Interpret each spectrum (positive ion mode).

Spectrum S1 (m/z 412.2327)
strong (>30%): 245.117 259.133 261.113 287.128 303.159 [C18H23O4+] 305.138 319.154 [C18H23O5+ (loss of C3H11NO2)] 345.169 [C20H25O5+ (loss of CH9NO2)] 377.197 [C21H29O6+ (loss of H2O + NH3)]
medium (5-30%): 149.060 [C9H9O2+] 151.075 [C9H11O2+] 191.070 [C11H11O3+] 217.122 [C14H17O2+] 219.101 [C13H15O3+] 231.138 [C15H19O2+] 233.117 [C14H17O3+] 241.122 261.148 [C16H21O3+] 277.143 [C16H21O4+] 285.148 [C18H21O3+] 327.159 [C20H23O4+ (loss of CH11NO3)] 363.181 [C20H27O6+ (loss of CH7NO)]
Result: Ion C21H34NO7+, likely [M+NH4]+ of C21H30O7; structure open. (p = 0.82). RT = 409 s

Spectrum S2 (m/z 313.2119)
strong (>30%): 86.097 [C5H12N+] 210.112 [C11H16NO3+]
medium (5-30%): 88.076 [C4H10NO+] 93.070 [C7H9+] 95.086 [C7H11+] 100.112 [C6H14N+] 105.070 [C8H9+] 107.086 [C8H11+] 132.102 [C6H14NO2+] 133.101 147.092 [C9H11N2+] 170.118 [C9H16NO2+] 182.154 [C11H20NO+] 211.115 267.171 [C14H23N2O3+ (loss of C2H6O)]
weak (<5%): 98.061 [C5H8NO+] 109.065 [C7H9O+] 119.086 [C9H11+] 153.091 161.096 [C11H13O+] 175.112 245.153
Result: Ion formula probably C16H29N2O4+. (p = 0.65). RT = 412 s

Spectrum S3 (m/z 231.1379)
strong (>30%): 175.123 196.141 213.127 [C15H17O+ (loss of H2O)] 231.139 [C15H19O2+ precursor]
medium (5-30%): 93.070 [C7H9+] 95.086 [C7H11+] 105.070 [C8H9+] 107.086 [C8H11+] 109.029 [C6H5O2+] 119.086 [C9H11+] 121.101 131.086 143.086 [C11H11+ (loss of C4H8O2)] 145.101 149.096 157.101 [C12H13+ (loss of C3H6O2)] 171.080 [C12H11O+ (loss of C3H8O)] 171.117 [C13H15+ (loss of C2H4O2)] 178.131 185.133 [C14H17+ (loss of CH2O2)] 189.127 [C13H17O+ (loss of C2H2O)] 195.117 [C15H15+ (loss of 2 H2O)]
Result: Composition C15H19O2+; not identified further. (p = 1.00). RT = 413 s

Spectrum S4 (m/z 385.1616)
strong (>30%): 302.112 [C15H19NaO5+•] 385.162 [C20H26NaO6+ precursor]
medium (5-30%): 173.057 [C9H10NaO2+] 274.117 [C14H19NaO4+•]
weak (<5%): 93.070 95.050 109.065 282.243 301.104
Result: Ion formula probably C20H26NaO6+. (p = 0.73). RT = 413 s

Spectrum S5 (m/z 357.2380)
strong (>30%): 245.113 [C10H17N2O5+] 357.238 [C18H33N2O5+ precursor]
medium (5-30%): 186.100 230.090 [C9H14N2O5+•]
weak (<5%): 81.070 95.086 119.086 184.084 199.109 209.093
Result: Ion formula probably C18H33N2O5+. Another ion of the same compound would help confirm this. (p = 0.65). RT = 414 s

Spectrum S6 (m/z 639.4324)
strong (>30%): 100.113 [C6H14N+] 210.112 [C11H16NO3+]
medium (5-30%): 146.118 [C7H16NO2+] 170.118 [C9H16NO2+] 267.170 [C14H23N2O3+] 285.181 [C14H25N2O4+] 373.270 [C19H37N2O5+] 639.433 [C33H59N4O8+ precursor]
weak (<5%): 85.089 86.097 88.076 [C4H10NO+] 98.061 178.086 182.154 249.160 494.322 621.422 [C33H57N4O7+ (loss of H2O)]
Result: Ion C33H59N4O8+, likely [M+H]+ of C33H58N4O8; structure open. (p = 0.84). RT = 420 s.
Ranked candidates for C33H58N4O8 [M+H]+: Sporidesmolide-I, CC(C)CC1N=C(O)C(C(C)C)N=C(O)C(C(C)C)OC(=O)C(CC(C)C)N(C)C(=O)C(C(C)C)N=C(O)C(C(C)C)OC1=O, p=9%; CC(C)CC1NC(=O)C(C(C)C)NC(=O)CC(C)COC(=O)C(CC(C)C)N(C)C(=O)C(C(C)C)NC(=O)C(C(C)C)OC1=O, p=7%; other, p=84%

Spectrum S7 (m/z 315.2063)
strong (>30%): 147.092 [C9H11N2+] 315.206 [C19H27N2O2+ precursor]
medium (5-30%): 81.070 [C6H9+] 105.070 [C8H9+] 107.086 [C8H11+] 109.101 [C8H13+] 133.101 212.201
weak (<5%): 79.055 91.055 93.070 95.050 95.086 109.065 [C7H9O+] 119.086 123.081 131.086 135.080 145.101 151.112 163.075 187.112
Result: Ion formula probably C19H27N2O2+. (p = 0.64). RT = 421 s

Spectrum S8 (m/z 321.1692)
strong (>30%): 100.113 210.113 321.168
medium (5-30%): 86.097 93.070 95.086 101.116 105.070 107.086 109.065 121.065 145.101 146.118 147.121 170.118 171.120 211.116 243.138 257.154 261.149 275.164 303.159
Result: Ion formula probably C18H25O5+. This scan alone may not settle the call. Much of the strong signal is not assigned to this ion. RT = 421 s

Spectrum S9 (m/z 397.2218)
strong (>30%): 181.122 [C11H17O2+]
medium (5-30%): 125.060 [C7H9O2+] 163.112 [C11H15O+] 365.152
weak (<5%): 81.071 83.050 93.070 95.050 97.065 105.070 107.086 115.076 119.086 121.101 133.101 143.070 145.101 149.060 151.075 171.117 199.112 269.154
Result: Ion formula probably C21H33O7+. (p = 0.77). RT = 426 s

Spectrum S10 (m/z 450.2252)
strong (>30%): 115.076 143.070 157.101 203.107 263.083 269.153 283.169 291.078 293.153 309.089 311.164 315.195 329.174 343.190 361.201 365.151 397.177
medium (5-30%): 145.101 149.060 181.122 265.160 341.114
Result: Probably not a sample metabolite as such: calcium adduct ion, CaC18H38N2O8+. (p = 0.58). RT = 429 s

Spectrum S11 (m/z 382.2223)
strong (>30%): 149.060 [C9H9O2+] 182.049 250.112 273.112 293.154 [C20H21O2+ (loss of H11NO4)] 311.164 [C20H23O3+ (loss of H9NO3)] 329.174 [C20H25O4+ (loss of 2 H2O + NH3)] 347.185 [C20H27O5+ (loss of H2O + NH3)] 365.194
medium (5-30%): 119.086 [C9H11+] 191.070 [C11H11O3+] 194.049 203.107 [C13H15O2+] 221.117 [C13H17O3+] 227.107 265.159 [C19H21O+] 269.152 281.138 [C15H21O5+] 283.168 287.162 291.121 365.157
Result: Ion C20H32NO6+, likely [M+NH4]+ of C20H28O6; structure open. (p = 0.98). RT = 432 s

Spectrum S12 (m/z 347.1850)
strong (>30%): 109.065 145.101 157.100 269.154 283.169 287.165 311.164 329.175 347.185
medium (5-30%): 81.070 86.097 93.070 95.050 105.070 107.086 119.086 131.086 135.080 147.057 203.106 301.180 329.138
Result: Mass differences fit H2O to 329.175, 2 H2O to 311.164, C2H4O2 to 287.165, CH2O2 + H2O to 283.169. Low-mass fragments fit 119.086 C9H11+, 109.065 C7H9O+, 107.086 C8H11+, 105.070 C8H9+, 95.050 C6H7O+, 93.070 C7H9+. No formula scored well. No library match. RT = 438 s

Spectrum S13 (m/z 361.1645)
strong (>30%): 119.086 [C9H11+] 157.101 [C12H13+] 217.122 [C14H17O2+] 269.154 [C18H21O2+ (loss of C2H4O4)] 283.170 [C19H23O2+ (loss of CH2O4)] 287.165 [C18H23O3+ (loss of C2H2O3)] 311.164 329.177 343.155 [C20H23O5+ (loss of H2O)] 361.163 [C20H25O6+ precursor]
medium (5-30%): 81.070 [C6H9+] 91.055 [C7H7+] 93.070 [C7H9+] 95.050 [C6H7O+] 95.086 [C7H11+] 105.070 [C8H9+] 107.086 [C8H11+] 109.065 [C7H9O+] 145.101 185.096 [C13H13O+] 301.144 [C18H21O4+ (loss of C2H4O2)] 343.191
Result: Composition C20H25O6+; not identified further. (p = 1.00). RT = 438 s

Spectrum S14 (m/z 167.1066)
strong (>30%): 149.060 167.107 [C10H15O2+ precursor]
medium (5-30%): 79.055 [C6H7+ (loss of C4H8O2)] 81.070 [C6H9+ (loss of C4H6O2)] 84.960 93.070 [C7H9+ (loss of C3H6O2)] 102.971 107.086 [C8H11+ (loss of C2H4O2)] 121.065 [C8H9O+ (loss of C2H6O)] 121.101 139.112 [C9H15O+ (loss of CO)] 149.096
weak (<5%): 91.055 [C7H7+ (loss of C3H8O2)] 95.050 [C6H7O+ (loss of C4H8O)] 95.086 [C7H11+ (loss of C3H4O2)] 105.070 [C8H9+ (loss of C2H6O2)] 107.049 [C7H7O+ (loss of C3H8O)] 109.065 [C7H9O+ (loss of C3H6O)] 111.044 [C6H7O2+ (loss of C4H8)] 120.981 123.117 [C9H15+ (loss of CO2)] 125.060 [C7H9O2+ (loss of C3H6)]
Result: Ion C10H15O2+, likely [M+H]+ of C10H14O2; structure open. (p = 0.74). RT = 439 s

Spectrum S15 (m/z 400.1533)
strong (>30%): 157.043 [C6H9N2OS+]
medium (5-30%): 91.055 [C7H7+] 93.070 [C7H9+] 109.065 [C7H9O+] 112.022 [C5H6NS+] 121.065 [C8H9O+] 138.091 [C8H12NO+] 139.032 [C6H7N2S+] 181.122 [C11H17O2+] 184.097 [C9H14NO3+] 198.113 [C10H16NO3+] 365.159 368.127 [C16H22N3O5S+ (loss of CH4O)] 382.142 [C17H24N3O5S+ (loss of H2O)]
weak (<5%): 81.070 [C6H9+] 95.086 [C7H11+] 107.086 [C8H11+] 131.086 145.101 333.170 351.143 365.197
Result: Ion formula probably C17H26N3O6S+. (p = 0.53). RT = 440 s

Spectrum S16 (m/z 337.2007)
strong (>30%): 97.029 [C5H5O2+] 151.075 [C9H11O2+] 235.133 [C14H19O3+] 319.226 337.200 [C19H29O5+ precursor]
medium (5-30%): 81.070 [C6H9+] 93.070 [C7H9+] 105.070 [C8H9+] 107.086 [C8H11+] 119.086 [C9H11+] 123.081 [C8H11O+] 133.101 145.101 175.112 [C12H15O+] 189.127 [C13H17O+] 207.138 [C13H19O2+] 217.122 [C14H17O2+] 259.133 [C16H19O3+ (loss of C3H10O2)] 277.143 [C16H21O4+ (loss of C3H8O)] 305.139 319.153 319.191 [C19H27O4+ (loss of H2O)]
Result: Composition C19H29O5+; not identified further. (p = 0.98). RT = 442 s

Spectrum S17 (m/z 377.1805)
strong (>30%): 87.045 [C4H7O2+] 101.060 [C5H9O2+] 119.071 [C5H11O3+] 155.070 [C8H11O3+] 173.096 [C12H13O+]
medium (5-30%): 81.070 [C6H9+] 93.070 [C7H9+] 95.086 [C7H11+] 105.070 [C8H9+] 107.086 [C8H11+] 109.065 [C7H9O+] 135.081 149.096 161.096 [C11H13O+] 173.081 [C8H13O4+] 205.106 [C9H17O5+] 281.153 299.163 303.158 327.157 345.168 359.183
Result: Ion C17H29O9+, likely [M+H]+ of C17H28O9; structure open. (p = 0.87). RT = 443 s.
Ranked candidates for C17H28O9 [M+H]+: COC(=O)CC(C)OC(=O)CC(C)OC(=O)CC(C)OC(=O)CC(C)O (in silico), p=6%; COC(C)CC(=O)OC(C)CC(=O)OC(C)CC(=O)OC(C)CC(=O)O (in silico), p=4%; other, p=90%

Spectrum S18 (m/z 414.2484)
strong (>30%): 181.122 [C11H17O2+]
medium (5-30%): 125.060 [C7H9O2+] 163.112 [C11H15O+]
weak (<5%): 83.050
Result: Ion C21H36NO7+, likely [M+NH4]+ of C21H32O7; structure open. (p = 0.75). RT = 444 s

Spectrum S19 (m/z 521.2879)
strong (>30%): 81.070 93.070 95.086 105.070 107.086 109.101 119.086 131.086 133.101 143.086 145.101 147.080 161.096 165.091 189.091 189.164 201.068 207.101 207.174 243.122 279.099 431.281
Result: Low-mass fragments fit 165.091 C10H13O2+, 143.086 C11H11+, 119.086 C9H11+, 109.101 C8H13+, 107.086 C8H11+, 105.070 C8H9+, 95.086 C7H11+, 93.070 C7H9+. Tentative formulas, best first: C25H46O9P+ (91% of fragment height). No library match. RT = 445 s

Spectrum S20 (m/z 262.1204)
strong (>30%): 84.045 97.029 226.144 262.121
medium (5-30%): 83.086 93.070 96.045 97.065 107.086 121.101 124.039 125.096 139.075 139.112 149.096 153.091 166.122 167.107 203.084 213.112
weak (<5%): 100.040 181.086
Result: Mass differences fit HCl to 226.144. Low-mass fragments fit 166.122 C10H16NO+, 139.112 C9H15O+, 139.075 C8H11O2+, 125.096 C8H13O+, 124.039 C6H6NO2+, 107.086 C8H11+, 97.065 C6H9O+, 97.029 C5H5O2+, 96.045 C5H6NO+, 93.070 C7H9+. No formula scored well. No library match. RT = 447 s

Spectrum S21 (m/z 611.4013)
strong (>30%): 100.113 [C6H14N+]
medium (5-30%): 146.118 [C7H16NO2+] 156.102 [C8H14NO2+] 611.405 [C31H55N4O8+ precursor]
weak (<5%): 85.089 86.097 182.154 [C11H20NO+] 196.097 257.150 [C12H21N2O4+] 355.259
Result: Ion formula probably C31H55N4O8+. (p = 0.69). RT = 449 s

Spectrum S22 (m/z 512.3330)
strong (>30%): 210.112 [C11H16NO3+]
medium (5-30%): 86.097 [C5H12N+] 88.076 [C4H10NO+] 170.118 [C9H16NO2+] 200.164 [C11H22NO2+] 267.170 [C14H23N2O3+] 285.181 [C14H25N2O4+] 512.334 [C26H46N3O7+ precursor]
weak (<5%): 98.060 178.086 494.323 [C26H44N3O6+ (loss of H2O)]
Result: Ion formula probably C26H46N3O7+. (p = 0.51). RT = 451 s

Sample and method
Source given for the study: environmental samples
Instrument: Q Exactive
Preparation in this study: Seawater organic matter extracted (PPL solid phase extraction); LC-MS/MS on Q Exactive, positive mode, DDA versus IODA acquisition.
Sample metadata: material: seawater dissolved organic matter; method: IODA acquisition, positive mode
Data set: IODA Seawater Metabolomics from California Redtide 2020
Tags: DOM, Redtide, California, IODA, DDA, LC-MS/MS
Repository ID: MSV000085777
